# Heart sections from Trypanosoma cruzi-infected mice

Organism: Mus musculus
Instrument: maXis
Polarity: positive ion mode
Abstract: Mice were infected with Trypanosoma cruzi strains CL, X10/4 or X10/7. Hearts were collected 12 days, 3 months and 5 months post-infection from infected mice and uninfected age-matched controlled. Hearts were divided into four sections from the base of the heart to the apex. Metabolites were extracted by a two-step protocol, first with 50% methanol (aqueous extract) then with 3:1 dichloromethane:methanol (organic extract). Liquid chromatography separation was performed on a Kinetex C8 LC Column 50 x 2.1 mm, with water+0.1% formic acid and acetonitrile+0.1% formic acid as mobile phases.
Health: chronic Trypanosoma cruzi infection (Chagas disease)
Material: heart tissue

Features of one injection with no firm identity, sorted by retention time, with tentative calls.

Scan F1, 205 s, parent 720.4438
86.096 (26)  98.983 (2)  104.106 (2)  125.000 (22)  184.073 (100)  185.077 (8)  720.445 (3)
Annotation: Probably PC 28:3;O3, C36H66NO11P, as [M+H]+. (p = 0.74)

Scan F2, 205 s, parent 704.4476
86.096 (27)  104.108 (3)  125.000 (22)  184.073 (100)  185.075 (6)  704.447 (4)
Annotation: Tentatively the lipid PC 28:3;O2 (C36H66NO10P, [M+H]+). (p = 0.66)

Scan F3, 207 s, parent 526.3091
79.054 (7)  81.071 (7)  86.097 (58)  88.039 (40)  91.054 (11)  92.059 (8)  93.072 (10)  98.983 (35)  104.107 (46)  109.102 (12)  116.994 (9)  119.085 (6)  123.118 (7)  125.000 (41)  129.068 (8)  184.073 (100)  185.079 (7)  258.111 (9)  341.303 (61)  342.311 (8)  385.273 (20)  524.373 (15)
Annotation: Peaks explained: 341.303 C21H41O3+, 104.107 C5H14NO+, 86.097 C5H12N+. Probably LPS 18:0, C24H48NO9P, as [M+H]+. (p = 0.80)

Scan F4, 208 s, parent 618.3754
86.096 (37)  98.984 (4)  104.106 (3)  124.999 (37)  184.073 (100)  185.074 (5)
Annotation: Ion formula probably C31H57NO9P+. (p = 0.62)

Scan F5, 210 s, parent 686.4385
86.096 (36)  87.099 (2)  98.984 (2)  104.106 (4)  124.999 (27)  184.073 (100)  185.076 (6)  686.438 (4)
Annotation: Ion formula probably C36H65NO9P+. (p = 0.63)

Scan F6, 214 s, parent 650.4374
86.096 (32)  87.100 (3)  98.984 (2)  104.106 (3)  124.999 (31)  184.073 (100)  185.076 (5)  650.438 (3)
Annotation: Probably PC 25:1;O, C33H65NO9P, as [M]+. (p = 0.70)

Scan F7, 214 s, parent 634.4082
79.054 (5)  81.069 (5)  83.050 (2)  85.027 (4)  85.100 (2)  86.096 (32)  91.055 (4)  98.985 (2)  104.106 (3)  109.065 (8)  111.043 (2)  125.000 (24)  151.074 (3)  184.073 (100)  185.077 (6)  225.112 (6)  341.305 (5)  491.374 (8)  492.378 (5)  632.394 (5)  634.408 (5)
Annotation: Main product ions: 491.374 C30H51O5+, 86.096 C5H12N+. Tentatively the lipid PC 24:2;O (C32H60NO9P, [M+H]+). (p = 0.93)

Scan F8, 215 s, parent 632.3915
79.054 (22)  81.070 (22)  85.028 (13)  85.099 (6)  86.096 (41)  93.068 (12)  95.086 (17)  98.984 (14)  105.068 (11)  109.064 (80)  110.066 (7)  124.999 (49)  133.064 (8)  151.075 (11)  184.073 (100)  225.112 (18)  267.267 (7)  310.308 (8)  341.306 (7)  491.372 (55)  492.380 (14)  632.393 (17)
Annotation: Fragment formulas: 491.372 C30H51O5+, 109.064 C7H9O+, 86.096 C5H12N+, 79.054 C6H7+. Ion formula probably C32H59NO9P+. Class: Glycerophospholipids. (p = 0.76)

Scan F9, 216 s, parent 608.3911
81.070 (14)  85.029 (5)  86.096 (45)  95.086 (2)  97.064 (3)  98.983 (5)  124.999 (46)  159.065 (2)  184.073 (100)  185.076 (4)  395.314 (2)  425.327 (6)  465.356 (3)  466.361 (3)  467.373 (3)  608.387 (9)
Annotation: Fragments: 86.096 C5H12N+, 81.070 C6H9+. Tentatively the lipid PC 22:1;O (C30H58NO9P, [M+H]+). (p = 0.63)

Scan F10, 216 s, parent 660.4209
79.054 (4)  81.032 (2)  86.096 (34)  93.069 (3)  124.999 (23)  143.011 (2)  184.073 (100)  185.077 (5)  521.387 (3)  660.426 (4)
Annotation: Ion formula probably C34H63NO9P+. (p = 0.51)

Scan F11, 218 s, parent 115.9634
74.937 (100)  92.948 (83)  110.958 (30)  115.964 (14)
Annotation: Likely inorganic or metal-containing ion. (p = 0.80)

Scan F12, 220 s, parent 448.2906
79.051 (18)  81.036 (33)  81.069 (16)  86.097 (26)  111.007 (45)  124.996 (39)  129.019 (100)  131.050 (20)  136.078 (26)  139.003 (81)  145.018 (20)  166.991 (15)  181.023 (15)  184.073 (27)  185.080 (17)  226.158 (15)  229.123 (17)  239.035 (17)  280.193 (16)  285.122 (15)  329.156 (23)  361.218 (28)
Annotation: Fragment formulas: 185.080 C9H13O4+, 111.007 C5H3O3+, 81.069 C6H9+. Ion formula probably C22H42NO8+.

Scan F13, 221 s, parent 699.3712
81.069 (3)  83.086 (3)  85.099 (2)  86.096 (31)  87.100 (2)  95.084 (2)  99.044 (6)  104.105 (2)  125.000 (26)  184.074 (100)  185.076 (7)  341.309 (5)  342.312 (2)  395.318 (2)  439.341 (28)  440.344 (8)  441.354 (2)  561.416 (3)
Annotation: Fragments with one fitting formula: 99.044 C5H7O2+, 86.096 C5H12N+.

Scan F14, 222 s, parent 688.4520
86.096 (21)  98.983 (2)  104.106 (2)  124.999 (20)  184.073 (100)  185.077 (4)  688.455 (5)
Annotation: Ion formula probably C36H67NO9P+. Class: Glycerophospholipids. (p = 0.88)

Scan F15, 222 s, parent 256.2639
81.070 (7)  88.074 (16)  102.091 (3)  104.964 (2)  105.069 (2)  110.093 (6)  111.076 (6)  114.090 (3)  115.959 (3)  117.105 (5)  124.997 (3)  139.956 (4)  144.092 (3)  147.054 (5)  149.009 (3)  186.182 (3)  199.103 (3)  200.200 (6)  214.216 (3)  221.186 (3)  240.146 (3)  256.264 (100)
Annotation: Fragment formulas: 88.074 C4H10NO+, 81.070 C6H9+. C16H34NO+; most likely C16H33NO as [M+H]+. No structure assigned.
